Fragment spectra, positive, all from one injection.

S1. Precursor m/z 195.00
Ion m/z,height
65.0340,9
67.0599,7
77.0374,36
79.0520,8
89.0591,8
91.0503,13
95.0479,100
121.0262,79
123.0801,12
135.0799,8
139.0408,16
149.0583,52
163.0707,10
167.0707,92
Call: No confident formula. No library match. tR 17.9 min.

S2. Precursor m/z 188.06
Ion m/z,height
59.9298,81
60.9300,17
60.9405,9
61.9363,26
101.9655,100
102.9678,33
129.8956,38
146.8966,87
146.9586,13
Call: Likely inorganic or metal-containing ion. A better scan would help confirm this. tR 17.9 min.

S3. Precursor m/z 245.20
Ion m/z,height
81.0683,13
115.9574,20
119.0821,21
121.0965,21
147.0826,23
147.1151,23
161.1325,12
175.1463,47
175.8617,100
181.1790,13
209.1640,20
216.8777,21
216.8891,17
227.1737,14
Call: Likely inorganic or metal-containing ion. A better scan would help confirm this. tR 17.9 min.

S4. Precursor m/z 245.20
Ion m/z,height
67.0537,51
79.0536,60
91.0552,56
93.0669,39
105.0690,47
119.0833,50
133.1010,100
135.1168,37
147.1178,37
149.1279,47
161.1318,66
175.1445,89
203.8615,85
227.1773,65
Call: Likely inorganic or metal-containing ion. A better scan would help confirm this. tR 18.0 min.

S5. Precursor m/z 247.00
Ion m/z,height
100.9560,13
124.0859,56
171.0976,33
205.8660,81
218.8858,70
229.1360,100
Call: Likely inorganic or metal-containing ion. A better scan would help confirm this. tR 18.0 min.

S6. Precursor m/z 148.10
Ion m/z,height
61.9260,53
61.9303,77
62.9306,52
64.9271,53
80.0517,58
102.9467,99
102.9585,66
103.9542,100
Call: Likely inorganic or metal-containing ion. A better scan would help confirm this. tR 17.9 min.

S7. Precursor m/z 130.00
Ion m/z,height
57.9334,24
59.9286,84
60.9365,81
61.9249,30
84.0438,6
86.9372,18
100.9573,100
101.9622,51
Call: Likely inorganic or metal-containing ion. tR 17.9 min.

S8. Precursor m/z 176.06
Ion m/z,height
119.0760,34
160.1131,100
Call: Likely inorganic or metal-containing ion. A better scan would help confirm this. tR 17.9 min.

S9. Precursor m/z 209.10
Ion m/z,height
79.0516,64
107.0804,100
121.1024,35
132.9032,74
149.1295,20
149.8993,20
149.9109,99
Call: Likely inorganic or metal-containing ion. A better scan would help confirm this. tR 17.9 min.

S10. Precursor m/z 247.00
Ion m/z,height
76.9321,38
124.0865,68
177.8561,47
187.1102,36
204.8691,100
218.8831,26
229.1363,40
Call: Likely inorganic or metal-containing ion. A better scan would help confirm this. tR 17.9 min.

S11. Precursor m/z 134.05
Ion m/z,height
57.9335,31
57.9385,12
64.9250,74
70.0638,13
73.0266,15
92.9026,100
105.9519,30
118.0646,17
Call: Likely inorganic or metal-containing ion. tR 17.9 min.

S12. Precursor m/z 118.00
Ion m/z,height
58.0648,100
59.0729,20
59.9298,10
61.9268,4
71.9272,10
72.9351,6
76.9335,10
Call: Likely inorganic or metal-containing ion. A better scan would help confirm this. tR 17.9 min.

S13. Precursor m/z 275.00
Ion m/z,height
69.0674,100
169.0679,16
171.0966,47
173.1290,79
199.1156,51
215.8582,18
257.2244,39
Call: Likely inorganic or metal-containing ion. A better scan would help confirm this. tR 17.9 min.

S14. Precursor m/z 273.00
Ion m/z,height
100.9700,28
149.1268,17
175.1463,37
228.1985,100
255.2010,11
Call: Likely inorganic or metal-containing ion. A better scan would help confirm this. tR 17.9 min.

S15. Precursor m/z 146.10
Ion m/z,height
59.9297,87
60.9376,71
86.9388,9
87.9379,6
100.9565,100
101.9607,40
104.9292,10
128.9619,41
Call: Likely inorganic or metal-containing ion. tR 17.9 min.

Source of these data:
Species: Mus musculus
Acquired on: ABI Sciex 5600 TripleTOF
Treatment: none (chow diet)
Genotype: wild type
Material: serum
This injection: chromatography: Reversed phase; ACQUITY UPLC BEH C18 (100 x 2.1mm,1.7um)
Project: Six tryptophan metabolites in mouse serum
